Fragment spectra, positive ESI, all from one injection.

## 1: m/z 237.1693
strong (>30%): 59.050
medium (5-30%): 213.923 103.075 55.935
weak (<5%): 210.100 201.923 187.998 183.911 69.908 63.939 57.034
Likely formula C11H24O5 ([M+H]+, ion C11H25O5+). Class: Organooxygen compounds. A better scan would help confirm this. Confidence 0.92. Retention 2.4 min.
Structure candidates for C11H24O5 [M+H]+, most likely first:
- 0.10 1-[1-[2-(2-methoxyethoxy)ethoxy]propan-2-yloxy]propan-2-ol, COCCOCCOCC(C)OCC(C)O
- 0.05 COCCOCCOCC(C)OCCOC (in silico)
- 0.03 COCCOCCCOCCOCCOC (in silico)
- 0.03 2-[2-[2-(2-methoxyethoxy)ethoxy]propoxy]propan-1-ol, COCCOCCOC(C)COC(C)CO
- 0.79 none of these
Peak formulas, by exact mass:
- 103.075 C5H11O2+
- 59.050 C3H7O+
- 57.034 C3H5O+

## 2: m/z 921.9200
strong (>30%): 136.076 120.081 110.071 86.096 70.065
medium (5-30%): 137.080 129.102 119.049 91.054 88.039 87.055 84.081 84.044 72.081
Small ions: 136.076 C8H10NO+, 120.081 C8H10N+, 110.071 C5H8N3+, 91.054 C7H7+, 88.039 C3H6NO2+, 87.055 C3H7N2O+, 86.096 C5H12N+, 84.081 C5H10N+, 84.044 C4H6NO+, 72.081 C4H10N+, 70.065 C4H8N+. Commonly read as 136.076 (tyrosine immonium), 120.081 (phenylalanine immonium), 110.071 (histidine immonium), though other structures fit. Retention 4.4 min.

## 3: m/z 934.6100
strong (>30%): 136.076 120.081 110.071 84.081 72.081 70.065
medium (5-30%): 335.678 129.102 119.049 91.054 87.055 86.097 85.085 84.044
Small ions: 136.076 C8H10NO+, 120.081 C8H10N+, 110.071 C5H8N3+, 91.054 C7H7+, 87.055 C3H7N2O+, 86.097 C5H12N+, 84.081 C5H10N+, 84.044 C4H6NO+, 72.081 C4H10N+, 70.065 C4H8N+. Commonly read as 136.076 (tyrosine immonium), 120.081 (phenylalanine immonium), 110.071 (histidine immonium), though other structures fit. Retention 4.4 min.

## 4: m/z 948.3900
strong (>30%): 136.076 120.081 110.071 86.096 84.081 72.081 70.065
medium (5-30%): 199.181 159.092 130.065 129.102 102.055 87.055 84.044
Small ions: 159.092 C10H11N2+, 136.076 C8H10NO+, 130.065 C9H8N+, 129.102 C6H13N2O+, 120.081 C8H10N+, 110.071 C5H8N3+, 102.055 C4H8NO2+, 87.055 C3H7N2O+, 86.096 C5H12N+, 84.081 C5H10N+, 84.044 C4H6NO+, 72.081 C4H10N+, 70.065 C4H8N+. Commonly read as 159.092 (tryptophan immonium), 136.076 (tyrosine immonium), 130.065 (indole methylene), though other structures fit. Retention 4.7 min.

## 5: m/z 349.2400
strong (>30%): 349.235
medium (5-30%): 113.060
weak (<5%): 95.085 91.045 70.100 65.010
Candidate ion formulas, none certain: C18H37O4S+ (score 0.58, explains 65%). Top candidate: [M+H]+ of C18H36O4S. Assuming C18H37O4S+: fragment formulas: 113.060 C6H9O2+, 95.085 C7H11+. Retention 4.8 min.

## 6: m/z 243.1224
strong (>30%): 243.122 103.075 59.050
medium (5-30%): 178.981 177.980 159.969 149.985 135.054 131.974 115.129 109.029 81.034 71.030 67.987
Tentative composition C12H19O5+. Another ion of the same compound would help confirm this. Confidence 0.66. Retention 4.9 min.
Peak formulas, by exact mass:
- 243.122 precursor
- 109.029 C6H5O2+
- 103.075 C5H11O2+
- 81.034 C5H5O+
- 59.050 C3H7O+

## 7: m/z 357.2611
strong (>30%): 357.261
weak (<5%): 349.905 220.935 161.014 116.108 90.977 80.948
Ion formula C18H38NaO5+; adduct and structure open. Another ion of the same compound would help confirm this. Retention 5.9 min.

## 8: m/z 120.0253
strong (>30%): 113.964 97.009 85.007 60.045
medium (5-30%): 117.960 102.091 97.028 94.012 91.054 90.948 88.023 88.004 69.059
Unknown. Retention 7.2 min.

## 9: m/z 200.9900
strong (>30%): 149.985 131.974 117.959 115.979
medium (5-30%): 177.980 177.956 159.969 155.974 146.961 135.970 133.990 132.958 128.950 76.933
Reads as inorganic or metal-containing ion. Confidence 0.80. Retention 8.3 min.

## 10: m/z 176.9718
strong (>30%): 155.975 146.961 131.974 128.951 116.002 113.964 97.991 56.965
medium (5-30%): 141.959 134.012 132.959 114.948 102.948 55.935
Reads as inorganic or metal-containing ion. Confidence 0.80. Retention 12.0 min.

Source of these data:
Organism: Homo sapiens
Instrument: Q Exactive
Preparation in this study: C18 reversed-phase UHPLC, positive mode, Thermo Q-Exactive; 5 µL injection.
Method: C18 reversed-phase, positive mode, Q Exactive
Time: 19:00
Project: SEED - - part 1 Jan 2018
